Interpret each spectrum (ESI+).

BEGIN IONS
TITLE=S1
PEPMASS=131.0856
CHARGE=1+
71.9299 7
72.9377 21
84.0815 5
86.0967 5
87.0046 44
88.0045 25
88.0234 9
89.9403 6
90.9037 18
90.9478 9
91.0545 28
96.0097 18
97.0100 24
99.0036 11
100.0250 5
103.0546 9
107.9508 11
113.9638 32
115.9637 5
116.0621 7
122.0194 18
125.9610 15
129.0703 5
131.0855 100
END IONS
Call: Neutral losses: C2H4 to 103.0546. Fragments with one fitting formula: 129.0703 C10H9+, 103.0546 C8H7+, 91.0545 C7H7+. Often a marker: 91.0545 (benzyl or tropylium); isomers are possible. No confident formula. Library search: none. Observed at 5.9 min.

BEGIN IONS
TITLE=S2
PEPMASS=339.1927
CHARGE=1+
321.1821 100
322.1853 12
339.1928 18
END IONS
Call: Ion formula probably C20H28NaO3+. Observed at 5.9 min.
Peak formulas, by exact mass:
  m/z 321.1821 C20H26NaO2+ loss of H2O
  m/z 339.1928 C20H28NaO3+ (precursor)

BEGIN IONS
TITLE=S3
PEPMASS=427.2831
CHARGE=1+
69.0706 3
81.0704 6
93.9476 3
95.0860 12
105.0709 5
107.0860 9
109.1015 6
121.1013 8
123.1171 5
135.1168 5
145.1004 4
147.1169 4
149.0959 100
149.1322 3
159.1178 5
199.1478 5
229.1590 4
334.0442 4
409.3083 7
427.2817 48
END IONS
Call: Ion formula probably C27H39O4+. Observed at 6.0 min.
Peak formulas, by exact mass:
  m/z 81.0704 C6H9+
  m/z 95.0860 C7H11+
  m/z 105.0709 C8H9+
  m/z 107.0860 C8H11+
  m/z 109.1015 C8H13+
  m/z 121.1013 C9H13+
  m/z 123.1171 C9H15+
  m/z 135.1168 C10H15+
  m/z 147.1169 C11H15+
  m/z 149.0959 C10H13O+
  m/z 159.1178 C12H15+
  m/z 199.1478 C15H19+
  m/z 229.1590 C16H21O+ loss of C11H18O3
  m/z 427.2817 C27H39O4+ (precursor)

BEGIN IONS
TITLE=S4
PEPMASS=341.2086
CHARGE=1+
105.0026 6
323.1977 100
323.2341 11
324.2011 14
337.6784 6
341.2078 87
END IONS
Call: Tentatively (Ent-7alpha)-7-Hydroxy-8(14),15-pimaradien-19-oic acid, C=CC1(C)C=C2C(O)CC3C(C)(C(=O)O)CCCC3(C)C2CC1 or a related isomer (C20H30O3, [M+Na]+). Class: Prenol lipids. Observed at 6.2 min.
Peak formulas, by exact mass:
  m/z 323.1977 C20H28NaO2+ loss of H2O
  m/z 341.2078 C20H30NaO3+ (precursor)
Ranked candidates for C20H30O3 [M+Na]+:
  0.43 (Ent-7alpha)-7-Hydroxy-8(14),15-pimaradien-19-oic acid, C=CC1(C)C=C2C(O)CC3C(C)(C(=O)O)CCCC3(C)C2CC1
  0.06 abieta-8,11,13-triene-7,15,18-triol, CC(C)(O)c1ccc2c(c1)C(O)CC1C(C)(CO)CCCC21C
  0.51 other

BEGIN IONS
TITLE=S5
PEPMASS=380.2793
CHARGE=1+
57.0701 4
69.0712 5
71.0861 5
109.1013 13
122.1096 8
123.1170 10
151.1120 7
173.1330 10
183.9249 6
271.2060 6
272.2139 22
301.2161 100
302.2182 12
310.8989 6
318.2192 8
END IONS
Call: C22H38NO4+; most likely C22H34O4 as [M+NH4]+. No structure assigned. Class: Prenol lipids. Observed at 6.3 min.
Peak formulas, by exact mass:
  m/z 57.0701 C4H9+
  m/z 71.0861 C5H11+
  m/z 109.1013 C8H13+
  m/z 123.1170 C9H15+
  m/z 151.1120 C10H15O+
  m/z 173.1330 C13H17+
  m/z 271.2060 C19H27O+ loss of C3H11NO3
  m/z 272.2139 C19H28O+•
  m/z 301.2161 C20H29O2+ loss of C2H9NO2

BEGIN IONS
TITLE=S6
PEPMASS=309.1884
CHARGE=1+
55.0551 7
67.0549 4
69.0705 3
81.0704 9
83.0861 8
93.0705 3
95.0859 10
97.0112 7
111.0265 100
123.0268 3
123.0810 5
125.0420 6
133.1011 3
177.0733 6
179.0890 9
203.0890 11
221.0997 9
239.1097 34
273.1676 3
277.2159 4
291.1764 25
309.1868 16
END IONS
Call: Candidate ion formulas, none certain: C18H29O2S+ (77% of fragment height). Under C18H29O2S+: fragments: 277.2159 C18H29O2+, 239.1097 C13H19O2S+, 221.0997 C13H17OS+, 179.0890 C11H15S+, 177.0733 C11H13S+, 125.0420 C7H9S+, 123.0810 C8H11O+, 111.0265 C6H7S+, 97.0112 C5H5S+, 95.0859 C7H11+, 83.0861 C6H11+, 81.0704 C6H9+, 55.0551 C4H7+. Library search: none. Observed at 6.3 min.

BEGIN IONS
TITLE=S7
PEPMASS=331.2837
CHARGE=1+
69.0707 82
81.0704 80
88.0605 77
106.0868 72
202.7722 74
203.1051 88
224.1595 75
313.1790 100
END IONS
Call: Ion formula probably C19H39O4+. Observed at 6.3 min.

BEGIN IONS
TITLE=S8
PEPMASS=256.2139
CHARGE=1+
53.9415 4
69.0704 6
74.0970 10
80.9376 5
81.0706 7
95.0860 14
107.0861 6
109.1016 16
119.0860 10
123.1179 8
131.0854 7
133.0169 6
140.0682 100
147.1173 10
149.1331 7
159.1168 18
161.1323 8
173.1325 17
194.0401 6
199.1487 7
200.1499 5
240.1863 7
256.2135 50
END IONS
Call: Ion formula probably C19H27+. The selected precursor is its M+1 isotope peak. Observed at 6.3 min.

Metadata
Sample origin: Rattus norvegicus
Mass spectrometer: Q Exactive
Strain: Sprague Dawley
Latitude and longitude as deposited: 42.06 N, 87.67 W
Extract: methanol-water methanol-water (1:1)
Material: feces
Time: time point 2
Treatment: control diet
Method: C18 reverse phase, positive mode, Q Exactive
Title: ONR Primary - Stool and Plasma
Keywords: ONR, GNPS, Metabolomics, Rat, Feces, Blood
